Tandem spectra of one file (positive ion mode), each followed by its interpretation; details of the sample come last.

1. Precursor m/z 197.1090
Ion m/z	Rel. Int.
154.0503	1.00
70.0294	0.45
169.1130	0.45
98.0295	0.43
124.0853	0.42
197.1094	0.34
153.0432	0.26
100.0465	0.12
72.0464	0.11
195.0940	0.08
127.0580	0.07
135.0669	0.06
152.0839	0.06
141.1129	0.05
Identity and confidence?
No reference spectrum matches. Formula: undetermined. Losses from the precursor: CO to 169.1130. tR 5.2 min.

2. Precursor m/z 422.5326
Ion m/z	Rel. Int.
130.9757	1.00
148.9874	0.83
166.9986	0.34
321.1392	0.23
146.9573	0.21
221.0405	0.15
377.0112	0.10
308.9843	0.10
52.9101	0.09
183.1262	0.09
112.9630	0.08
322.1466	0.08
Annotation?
Reads as inorganic or metal-containing ion. This scan alone may not settle the call. Estimated probability 0.78. tR 5.3 min.

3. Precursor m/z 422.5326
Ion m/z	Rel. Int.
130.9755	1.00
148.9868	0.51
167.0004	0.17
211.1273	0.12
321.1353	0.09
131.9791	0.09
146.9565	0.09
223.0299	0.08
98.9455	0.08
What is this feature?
Reads as inorganic or metal-containing ion. Estimated probability 0.80. tR 5.3 min.

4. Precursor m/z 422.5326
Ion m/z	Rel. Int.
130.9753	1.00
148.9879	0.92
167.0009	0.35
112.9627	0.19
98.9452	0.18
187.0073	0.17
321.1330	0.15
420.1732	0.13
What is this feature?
Reads as inorganic or metal-containing ion. Estimated probability 0.80. tR 5.3 min.

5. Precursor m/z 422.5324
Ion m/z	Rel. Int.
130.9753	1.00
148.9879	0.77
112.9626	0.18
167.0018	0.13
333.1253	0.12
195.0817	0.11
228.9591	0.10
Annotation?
Reads as inorganic or metal-containing ion. Estimated probability 0.80. tR 5.3 min.

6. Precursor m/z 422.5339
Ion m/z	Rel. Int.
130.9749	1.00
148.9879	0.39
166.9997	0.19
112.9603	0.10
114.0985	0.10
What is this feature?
Reads as inorganic or metal-containing ion. This scan alone may not settle the call. Estimated probability 0.77. tR 5.4 min.

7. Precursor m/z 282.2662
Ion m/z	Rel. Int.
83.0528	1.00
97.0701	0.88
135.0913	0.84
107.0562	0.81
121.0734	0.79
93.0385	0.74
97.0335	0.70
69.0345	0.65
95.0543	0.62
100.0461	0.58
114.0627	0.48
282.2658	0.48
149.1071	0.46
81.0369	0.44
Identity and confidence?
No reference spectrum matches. Formula: undetermined. tR 6.0 min.

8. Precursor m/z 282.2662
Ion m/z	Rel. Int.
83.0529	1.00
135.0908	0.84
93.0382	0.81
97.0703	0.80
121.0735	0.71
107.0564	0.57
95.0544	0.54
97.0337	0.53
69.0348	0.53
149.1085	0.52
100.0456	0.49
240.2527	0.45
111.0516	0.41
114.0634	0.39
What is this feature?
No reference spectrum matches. Formula: undetermined. tR 6.0 min.

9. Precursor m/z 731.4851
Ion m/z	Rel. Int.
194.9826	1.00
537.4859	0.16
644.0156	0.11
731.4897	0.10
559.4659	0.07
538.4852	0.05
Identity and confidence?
Best ion formula, uncertain: C37H73NaO10P+. tR 6.1 min.

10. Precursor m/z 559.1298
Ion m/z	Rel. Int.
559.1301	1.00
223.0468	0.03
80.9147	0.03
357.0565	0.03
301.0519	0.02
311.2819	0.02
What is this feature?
Best ion formula, uncertain: C26H25ClN6NaO3S+. This scan alone may not settle the call. Estimated probability 0.69. tR 6.2 min.
Candidates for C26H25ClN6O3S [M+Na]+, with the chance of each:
- N#CCCN(C1CCCC1)S(=O)(=O)c1ccc(Nc2ncc3c(n2)-c2ccc(Cl)cc2NC(=O)C3)cc1 (0.08)
- [C-]#[N+]CCN(C1CCCC1)S(=O)(=O)c1ccc(Nc2ncc3c(n2)-c2ccc(Cl)cc2NC(=O)C3)cc1 (0.03)
- something else (0.89)

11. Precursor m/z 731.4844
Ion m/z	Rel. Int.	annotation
194.9837	1.00
537.4810	0.16
731.4887	0.16	precursor
644.0142	0.14
538.4870	0.11
563.5023	0.05
437.1948	0.05	C19H34O9P+
559.4656	0.05
195.9883	0.04
Best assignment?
Best ion formula, uncertain: C37H73NaO10P+. tR 6.2 min.

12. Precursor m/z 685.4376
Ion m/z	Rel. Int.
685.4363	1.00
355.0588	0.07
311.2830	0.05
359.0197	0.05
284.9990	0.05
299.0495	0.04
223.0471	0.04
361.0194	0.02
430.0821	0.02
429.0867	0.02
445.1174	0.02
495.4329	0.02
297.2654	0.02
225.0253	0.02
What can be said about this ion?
The ion is C42H63NaO4P+. Another ion of the same compound would help confirm this. tR 6.9 min.

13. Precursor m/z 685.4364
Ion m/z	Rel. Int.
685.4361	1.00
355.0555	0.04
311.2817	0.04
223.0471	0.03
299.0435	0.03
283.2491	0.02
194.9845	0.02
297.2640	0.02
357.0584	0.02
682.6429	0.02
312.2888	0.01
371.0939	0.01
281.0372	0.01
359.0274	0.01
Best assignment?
The ion is C42H63NaO4P+. Another ion of the same compound would help confirm this. tR 6.9 min.

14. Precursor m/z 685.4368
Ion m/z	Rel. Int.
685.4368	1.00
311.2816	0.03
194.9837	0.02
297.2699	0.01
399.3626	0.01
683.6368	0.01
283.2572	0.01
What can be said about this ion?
The ion is C42H63NaO4P+. Another ion of the same compound would help confirm this. tR 7.0 min.

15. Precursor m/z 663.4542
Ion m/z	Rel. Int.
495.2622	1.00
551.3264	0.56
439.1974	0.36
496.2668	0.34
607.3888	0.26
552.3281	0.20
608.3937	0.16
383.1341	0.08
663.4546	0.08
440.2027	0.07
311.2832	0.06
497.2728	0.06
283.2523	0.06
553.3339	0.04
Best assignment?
The ion is C42H64O4P+. This scan alone may not settle the call. tR 7.2 min.

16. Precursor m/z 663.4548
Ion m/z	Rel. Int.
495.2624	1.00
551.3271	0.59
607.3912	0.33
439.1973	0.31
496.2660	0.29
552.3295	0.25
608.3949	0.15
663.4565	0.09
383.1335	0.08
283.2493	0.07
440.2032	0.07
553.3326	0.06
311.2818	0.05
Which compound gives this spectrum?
The ion is C42H64O4P+. This scan alone may not settle the call. tR 7.2 min.

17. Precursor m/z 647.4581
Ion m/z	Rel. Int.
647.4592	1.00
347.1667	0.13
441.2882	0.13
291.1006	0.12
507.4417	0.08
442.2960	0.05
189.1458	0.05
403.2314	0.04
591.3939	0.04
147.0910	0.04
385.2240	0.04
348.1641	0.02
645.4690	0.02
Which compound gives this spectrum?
Best ion formula, uncertain: C42H64O3P+. This scan alone may not settle the call. tR 7.6 min.

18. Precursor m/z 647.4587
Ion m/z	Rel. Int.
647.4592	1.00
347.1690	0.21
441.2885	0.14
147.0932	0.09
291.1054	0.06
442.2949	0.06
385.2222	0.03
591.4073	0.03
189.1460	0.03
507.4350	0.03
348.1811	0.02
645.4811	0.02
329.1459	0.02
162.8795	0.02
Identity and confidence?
The ion is C42H64O3P+. This scan alone may not settle the call. tR 7.6 min.

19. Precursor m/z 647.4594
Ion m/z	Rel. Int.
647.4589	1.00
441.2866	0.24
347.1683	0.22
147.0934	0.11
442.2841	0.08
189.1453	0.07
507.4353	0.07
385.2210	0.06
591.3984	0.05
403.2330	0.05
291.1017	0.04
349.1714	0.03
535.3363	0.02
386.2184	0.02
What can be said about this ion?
The ion is C42H64O3P+. This scan alone may not settle the call. tR 7.6 min.

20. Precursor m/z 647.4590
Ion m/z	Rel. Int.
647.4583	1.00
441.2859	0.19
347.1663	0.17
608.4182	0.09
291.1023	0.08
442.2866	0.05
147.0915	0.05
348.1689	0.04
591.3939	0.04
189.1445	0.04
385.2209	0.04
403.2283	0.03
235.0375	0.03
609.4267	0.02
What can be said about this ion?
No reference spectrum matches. Formula: undetermined. Losses from the precursor: C4H8 to 591.3939. Fragments with one fitting formula: 147.0915 C9H11N2+. tR 7.9 min.

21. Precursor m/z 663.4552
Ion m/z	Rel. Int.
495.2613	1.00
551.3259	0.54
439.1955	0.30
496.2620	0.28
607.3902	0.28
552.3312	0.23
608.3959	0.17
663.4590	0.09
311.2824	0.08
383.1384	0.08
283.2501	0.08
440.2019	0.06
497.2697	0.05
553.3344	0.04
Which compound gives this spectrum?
The ion is C42H64O4P+. This scan alone may not settle the call. tR 8.3 min.

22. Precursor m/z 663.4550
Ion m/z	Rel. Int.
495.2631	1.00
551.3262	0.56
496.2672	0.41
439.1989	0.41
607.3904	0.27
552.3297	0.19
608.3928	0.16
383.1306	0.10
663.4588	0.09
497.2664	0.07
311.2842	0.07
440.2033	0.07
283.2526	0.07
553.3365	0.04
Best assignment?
The ion is C42H64O4P+. This scan alone may not settle the call. tR 8.3 min.

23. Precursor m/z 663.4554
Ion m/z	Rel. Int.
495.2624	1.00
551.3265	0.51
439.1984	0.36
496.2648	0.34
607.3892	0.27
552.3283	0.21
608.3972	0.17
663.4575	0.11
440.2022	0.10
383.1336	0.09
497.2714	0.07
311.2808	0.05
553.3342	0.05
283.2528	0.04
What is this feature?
The ion is C42H64O4P+. This scan alone may not settle the call. tR 8.3 min.

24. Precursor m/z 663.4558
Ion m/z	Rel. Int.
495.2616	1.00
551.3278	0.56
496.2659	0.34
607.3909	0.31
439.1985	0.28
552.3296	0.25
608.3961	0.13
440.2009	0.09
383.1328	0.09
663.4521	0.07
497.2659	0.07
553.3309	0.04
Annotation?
The ion is C42H64O4P+. This scan alone may not settle the call. tR 8.4 min.

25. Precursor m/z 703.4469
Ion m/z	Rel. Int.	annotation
551.3257	1.00	C32H49NaO4P+
495.2615	0.82
663.4519	0.46
607.3879	0.41	C36H57NaO4P+ (loss of C6H8O)
226.9352	0.17
439.1922	0.14
158.9419	0.14
701.4082	0.13
608.3959	0.08
703.4518	0.05	precursor
552.3329	0.04
664.4676	0.04
496.2681	0.04
194.9815	0.04
Which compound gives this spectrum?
Best ion formula, uncertain: C42H65NaO5P+. Estimated probability 0.87. tR 8.4 min.

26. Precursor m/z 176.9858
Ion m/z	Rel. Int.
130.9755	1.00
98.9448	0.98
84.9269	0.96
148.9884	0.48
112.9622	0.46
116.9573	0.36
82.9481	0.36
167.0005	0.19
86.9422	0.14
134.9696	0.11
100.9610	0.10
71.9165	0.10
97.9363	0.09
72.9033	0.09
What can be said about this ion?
Reads as inorganic or metal-containing ion. Estimated probability 0.80. tR 9.5 min.

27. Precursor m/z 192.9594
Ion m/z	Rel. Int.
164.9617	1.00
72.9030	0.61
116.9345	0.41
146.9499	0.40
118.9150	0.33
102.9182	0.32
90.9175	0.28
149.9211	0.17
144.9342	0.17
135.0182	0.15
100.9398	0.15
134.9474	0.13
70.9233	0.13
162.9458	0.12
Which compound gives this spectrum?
Reads as inorganic or metal-containing ion. Estimated probability 0.80. tR 9.5 min.

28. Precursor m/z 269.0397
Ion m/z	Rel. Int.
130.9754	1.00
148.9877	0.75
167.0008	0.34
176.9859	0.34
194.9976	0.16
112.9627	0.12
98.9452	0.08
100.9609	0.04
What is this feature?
Reads as inorganic or metal-containing ion. Estimated probability 0.80. tR 9.5 min.

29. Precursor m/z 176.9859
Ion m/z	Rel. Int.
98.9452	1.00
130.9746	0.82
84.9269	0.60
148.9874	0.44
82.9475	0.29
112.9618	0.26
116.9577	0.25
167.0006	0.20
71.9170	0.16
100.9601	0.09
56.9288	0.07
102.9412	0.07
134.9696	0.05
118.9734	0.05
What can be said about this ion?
Reads as inorganic or metal-containing ion. Estimated probability 0.80. tR 9.5 min.

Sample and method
Organism listed for the study: Skin microbe isolates
MS platform: impact HD
Medium: TSB
Setting: human skin isolate
Material: culture extract of skin isolate
Extract: SPE HLB, 100% MeOH elution
Dataset: Human Skin Microbiome Isolates
